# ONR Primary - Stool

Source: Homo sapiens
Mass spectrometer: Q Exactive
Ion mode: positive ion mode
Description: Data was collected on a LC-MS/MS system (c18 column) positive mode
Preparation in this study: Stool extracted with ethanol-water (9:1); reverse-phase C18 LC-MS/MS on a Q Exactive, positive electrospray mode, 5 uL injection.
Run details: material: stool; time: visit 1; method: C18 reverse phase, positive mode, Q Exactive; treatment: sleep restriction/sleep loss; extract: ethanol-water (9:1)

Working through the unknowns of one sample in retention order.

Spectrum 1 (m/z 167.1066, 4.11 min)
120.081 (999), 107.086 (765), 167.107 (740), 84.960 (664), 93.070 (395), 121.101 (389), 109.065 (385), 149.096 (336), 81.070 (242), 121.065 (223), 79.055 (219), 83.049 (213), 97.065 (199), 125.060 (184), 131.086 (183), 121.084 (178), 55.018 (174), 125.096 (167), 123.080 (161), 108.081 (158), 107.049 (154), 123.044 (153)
Neutral losses: H2O to 149.096, CH2O2 to 121.101, C2H6O to 121.065, C2H4O2 to 107.086. Low-mass fragments fit 149.096 C10H13O+, 121.101 C9H13+, 121.065 C8H9O+, 120.081 C8H10N+, 109.065 C7H9O+, 107.086 C8H11+, 93.070 C7H9+, 81.070 C6H9+. Possible markers: 120.081 (phenylalanine immonium).

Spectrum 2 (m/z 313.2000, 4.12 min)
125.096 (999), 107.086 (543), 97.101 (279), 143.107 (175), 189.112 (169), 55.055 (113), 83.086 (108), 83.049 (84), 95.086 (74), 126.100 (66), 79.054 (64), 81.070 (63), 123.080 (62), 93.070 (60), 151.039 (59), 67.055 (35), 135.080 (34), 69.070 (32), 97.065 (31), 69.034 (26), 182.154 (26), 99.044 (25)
Tentative composition C17H29O5+. Estimated probability 0.88.

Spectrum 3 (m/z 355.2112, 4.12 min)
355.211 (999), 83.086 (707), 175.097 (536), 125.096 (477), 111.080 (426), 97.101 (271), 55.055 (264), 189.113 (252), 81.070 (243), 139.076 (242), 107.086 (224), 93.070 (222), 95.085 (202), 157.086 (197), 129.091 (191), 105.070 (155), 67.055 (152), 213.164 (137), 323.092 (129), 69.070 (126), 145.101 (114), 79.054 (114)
Tentative composition C19H31O6+. Estimated probability 0.88.

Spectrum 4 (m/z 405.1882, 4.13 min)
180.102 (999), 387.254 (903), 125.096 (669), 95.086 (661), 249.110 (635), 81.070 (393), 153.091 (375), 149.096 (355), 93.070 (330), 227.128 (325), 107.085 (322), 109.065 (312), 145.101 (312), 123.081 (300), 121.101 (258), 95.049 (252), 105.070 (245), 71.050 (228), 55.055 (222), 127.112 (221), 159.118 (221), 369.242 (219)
Low-mass fragments fit 149.096 C10H13O+, 145.101 C11H13+, 125.096 C8H13O+, 109.065 C7H9O+, 107.085 C8H11+, 95.086 C7H11+, 93.070 C7H9+, 81.070 C6H9+.

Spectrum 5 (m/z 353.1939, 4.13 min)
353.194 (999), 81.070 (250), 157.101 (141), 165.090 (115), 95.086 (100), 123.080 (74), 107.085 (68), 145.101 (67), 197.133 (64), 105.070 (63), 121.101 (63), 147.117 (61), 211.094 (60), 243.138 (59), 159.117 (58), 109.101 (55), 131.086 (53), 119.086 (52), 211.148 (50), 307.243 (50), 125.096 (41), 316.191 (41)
Low-mass fragments fit 157.101 C12H13+, 147.117 C11H15+, 145.101 C11H13+, 121.101 C9H13+, 107.085 C8H11+, 105.070 C8H9+, 95.086 C7H11+, 81.070 C6H9+.

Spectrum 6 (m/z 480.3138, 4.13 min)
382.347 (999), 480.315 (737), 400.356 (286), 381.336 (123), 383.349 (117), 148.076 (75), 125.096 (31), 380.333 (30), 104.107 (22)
Ion C27H46NO4S+, likely [M+H]+ of C27H45NO4S; structure open. Estimated probability 0.76.

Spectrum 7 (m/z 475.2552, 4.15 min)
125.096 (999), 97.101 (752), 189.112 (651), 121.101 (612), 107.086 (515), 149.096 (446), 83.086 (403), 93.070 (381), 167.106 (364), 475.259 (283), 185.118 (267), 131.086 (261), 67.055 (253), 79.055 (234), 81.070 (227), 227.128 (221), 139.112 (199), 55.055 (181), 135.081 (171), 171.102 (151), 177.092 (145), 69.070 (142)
Low-mass fragments fit 149.096 C10H13O+, 131.086 C10H11+, 125.096 C8H13O+, 121.101 C9H13+, 107.086 C8H11+, 97.101 C7H13+, 93.070 C7H9+, 83.086 C6H11+.

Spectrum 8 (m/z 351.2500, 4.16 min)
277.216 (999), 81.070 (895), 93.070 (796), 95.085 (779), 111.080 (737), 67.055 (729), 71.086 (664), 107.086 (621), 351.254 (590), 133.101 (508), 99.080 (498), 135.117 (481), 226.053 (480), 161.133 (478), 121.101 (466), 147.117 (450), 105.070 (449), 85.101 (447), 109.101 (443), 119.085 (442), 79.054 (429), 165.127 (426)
Low-mass fragments fit 133.101 C10H13+, 111.080 C7H11O+, 107.086 C8H11+, 95.085 C7H11+, 93.070 C7H9+, 81.070 C6H9+, 71.086 C5H11+, 67.055 C5H7+. Ranked ion formulas (unconfirmed): C19H36NaO4+ 0.13.

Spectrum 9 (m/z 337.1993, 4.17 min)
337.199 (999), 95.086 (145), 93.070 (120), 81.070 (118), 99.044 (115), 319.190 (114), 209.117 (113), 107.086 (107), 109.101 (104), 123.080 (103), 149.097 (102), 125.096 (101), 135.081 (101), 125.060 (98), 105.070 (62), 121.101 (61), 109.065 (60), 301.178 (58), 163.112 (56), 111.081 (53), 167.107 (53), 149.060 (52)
Neutral losses: H2O to 319.190, 2 H2O to 301.178. Low-mass fragments fit 125.096 C8H13O+, 123.080 C8H11O+, 109.101 C8H13+, 107.086 C8H11+, 99.044 C5H7O2+, 95.086 C7H11+, 93.070 C7H9+, 81.070 C6H9+.

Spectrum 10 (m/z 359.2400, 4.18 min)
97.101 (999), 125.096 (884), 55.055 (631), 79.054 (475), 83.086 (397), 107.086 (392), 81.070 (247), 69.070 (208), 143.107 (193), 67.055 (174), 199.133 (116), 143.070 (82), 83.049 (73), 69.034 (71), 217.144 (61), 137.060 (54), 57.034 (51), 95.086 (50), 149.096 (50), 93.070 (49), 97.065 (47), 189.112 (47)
Low-mass fragments fit 125.096 C8H13O+, 107.086 C8H11+, 97.101 C7H13+, 83.086 C6H11+, 81.070 C6H9+, 79.054 C6H7+, 69.070 C5H9+, 55.055 C4H7+. Ranked ion formulas (unconfirmed): C17H36NaO6+ 0.14.

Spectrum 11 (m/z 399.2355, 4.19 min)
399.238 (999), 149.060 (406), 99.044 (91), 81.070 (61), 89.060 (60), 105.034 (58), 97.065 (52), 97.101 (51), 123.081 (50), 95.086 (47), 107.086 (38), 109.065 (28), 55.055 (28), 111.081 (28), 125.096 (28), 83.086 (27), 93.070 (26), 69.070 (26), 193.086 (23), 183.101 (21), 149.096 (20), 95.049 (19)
Low-mass fragments fit 123.081 C8H11O+, 107.086 C8H11+, 99.044 C5H7O2+, 97.101 C7H13+, 97.065 C6H9O+, 95.086 C7H11+, 89.060 C4H9O2+, 81.070 C6H9+.

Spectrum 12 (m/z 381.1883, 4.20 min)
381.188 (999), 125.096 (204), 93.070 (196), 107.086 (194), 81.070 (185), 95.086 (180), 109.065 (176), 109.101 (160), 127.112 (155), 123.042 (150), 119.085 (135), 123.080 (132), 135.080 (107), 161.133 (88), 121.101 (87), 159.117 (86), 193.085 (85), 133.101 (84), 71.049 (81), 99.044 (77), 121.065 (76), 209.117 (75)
Tentative composition C18H30NaO7+. Another ion of the same compound would help confirm this. Estimated probability 0.76.

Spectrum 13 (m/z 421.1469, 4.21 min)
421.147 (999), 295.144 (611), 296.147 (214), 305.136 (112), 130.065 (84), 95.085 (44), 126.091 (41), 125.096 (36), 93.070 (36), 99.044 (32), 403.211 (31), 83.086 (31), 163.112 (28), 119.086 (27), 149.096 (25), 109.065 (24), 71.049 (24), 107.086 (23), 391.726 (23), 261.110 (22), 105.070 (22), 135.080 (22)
Low-mass fragments fit 130.065 C9H8N+, 126.091 C7H12NO+, 99.044 C5H7O2+, 95.085 C7H11+, 93.070 C7H9+, 83.086 C6H11+.

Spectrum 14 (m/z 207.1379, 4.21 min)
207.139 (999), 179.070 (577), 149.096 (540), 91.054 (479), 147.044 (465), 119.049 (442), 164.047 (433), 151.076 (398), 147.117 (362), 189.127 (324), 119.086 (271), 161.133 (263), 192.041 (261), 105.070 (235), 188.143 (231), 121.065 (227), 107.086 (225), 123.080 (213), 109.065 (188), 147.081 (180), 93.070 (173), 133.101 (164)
Neutral losses: H2O to 189.127, CH2O2 to 161.133, C4H8 to 151.076, C2H4O2 to 147.117. The ion is C13H19O2+. Estimated probability 0.99.

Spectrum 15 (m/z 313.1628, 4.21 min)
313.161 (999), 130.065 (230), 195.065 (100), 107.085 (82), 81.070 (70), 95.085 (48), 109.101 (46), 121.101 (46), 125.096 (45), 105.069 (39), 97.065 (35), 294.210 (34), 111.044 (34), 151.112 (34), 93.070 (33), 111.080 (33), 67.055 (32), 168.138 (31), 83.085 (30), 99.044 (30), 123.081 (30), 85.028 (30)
Tentative composition C14H26NaO6+. This spectrum alone may not be enough to confirm it. Estimated probability 0.57.

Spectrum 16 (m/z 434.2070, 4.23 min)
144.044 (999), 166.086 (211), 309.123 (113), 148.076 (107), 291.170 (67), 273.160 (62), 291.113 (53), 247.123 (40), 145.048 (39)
Ion C25H28N3O4+, likely [M+H]+ of C25H27N3O4; structure open. Estimated probability 0.80.

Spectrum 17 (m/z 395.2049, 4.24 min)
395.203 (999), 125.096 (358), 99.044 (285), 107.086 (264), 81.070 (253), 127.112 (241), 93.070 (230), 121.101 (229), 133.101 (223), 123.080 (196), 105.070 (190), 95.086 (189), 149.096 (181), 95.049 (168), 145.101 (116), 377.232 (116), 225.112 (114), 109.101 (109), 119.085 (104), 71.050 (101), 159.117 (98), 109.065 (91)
Low-mass fragments fit 133.101 C10H13+, 127.112 C8H15O+, 125.096 C8H13O+, 121.101 C9H13+, 107.086 C8H11+, 99.044 C5H7O2+, 93.070 C7H9+, 81.070 C6H9+. Ranked ion formulas (unconfirmed): C21H31O7+ 0.32. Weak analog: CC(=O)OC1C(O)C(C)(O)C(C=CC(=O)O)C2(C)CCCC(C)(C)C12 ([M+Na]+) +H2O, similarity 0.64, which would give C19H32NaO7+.

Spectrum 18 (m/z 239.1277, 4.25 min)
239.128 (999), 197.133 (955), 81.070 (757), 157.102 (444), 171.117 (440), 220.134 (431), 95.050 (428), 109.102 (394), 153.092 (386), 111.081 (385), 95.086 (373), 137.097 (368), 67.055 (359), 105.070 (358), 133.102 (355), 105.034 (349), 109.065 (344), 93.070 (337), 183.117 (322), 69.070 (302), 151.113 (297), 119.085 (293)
Neutral losses: C6H10O4 to 93.070. Ion C13H19O4+, likely [M+H]+ of C13H18O4; structure open. Estimated probability 0.82.

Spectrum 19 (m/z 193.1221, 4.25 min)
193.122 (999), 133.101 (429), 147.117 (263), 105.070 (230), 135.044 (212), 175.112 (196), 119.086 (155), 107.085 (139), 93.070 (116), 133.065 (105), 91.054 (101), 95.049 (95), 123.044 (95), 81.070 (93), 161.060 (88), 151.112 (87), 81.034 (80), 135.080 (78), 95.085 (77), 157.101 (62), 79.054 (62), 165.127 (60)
Neutral losses: H2O to 175.112, C2H2O to 151.112, CH2O2 to 147.117, C2H4O2 to 133.101. [M+H-H2O]+ of C12H18O3; a weak lead is Jasmonic acid, CCC=CCC1C(=O)CCC1CC(=O)O or something close to it. Estimated probability 0.64.
Ranked candidates for C12H18O3 [M+H-H2O]+: Jasmonic acid, CCC=CCC1C(=O)CCC1CC(=O)O (0.19); not listed (0.81)

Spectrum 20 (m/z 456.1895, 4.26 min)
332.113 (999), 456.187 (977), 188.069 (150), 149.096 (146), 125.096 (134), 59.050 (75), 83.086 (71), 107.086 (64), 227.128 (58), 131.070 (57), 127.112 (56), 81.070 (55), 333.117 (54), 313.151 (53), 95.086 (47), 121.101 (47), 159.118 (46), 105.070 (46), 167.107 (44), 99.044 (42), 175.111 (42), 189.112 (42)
Low-mass fragments fit 149.096 C10H13O+, 131.070 C6H11O3+, 127.112 C8H15O+, 125.096 C8H13O+, 107.086 C8H11+, 83.086 C6H11+, 81.070 C6H9+, 59.050 C3H7O+.

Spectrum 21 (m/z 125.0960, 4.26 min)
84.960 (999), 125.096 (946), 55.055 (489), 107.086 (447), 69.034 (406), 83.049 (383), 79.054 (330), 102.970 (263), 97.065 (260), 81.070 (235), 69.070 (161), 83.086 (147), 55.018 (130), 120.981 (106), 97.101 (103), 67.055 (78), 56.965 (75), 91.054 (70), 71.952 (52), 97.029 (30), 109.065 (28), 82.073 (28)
Neutral losses: H2O to 107.086, C3H6 to 83.049, C2H6O to 79.054, C4H8 to 69.034. Ion C8H13O+, likely [M+H]+ of C8H12O; structure open. Estimated probability 0.75.

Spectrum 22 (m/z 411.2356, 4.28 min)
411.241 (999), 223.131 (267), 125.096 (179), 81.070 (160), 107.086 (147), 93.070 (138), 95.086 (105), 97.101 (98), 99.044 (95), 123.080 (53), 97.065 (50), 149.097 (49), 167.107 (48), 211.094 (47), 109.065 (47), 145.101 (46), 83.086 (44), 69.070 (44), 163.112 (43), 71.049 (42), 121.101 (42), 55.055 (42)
Low-mass fragments fit 125.096 C8H13O+, 123.080 C8H11O+, 107.086 C8H11+, 99.044 C5H7O2+, 97.101 C7H13+, 95.086 C7H11+, 93.070 C7H9+, 81.070 C6H9+. Ranked ion formulas (unconfirmed): C20H36NaO7+ 0.13.
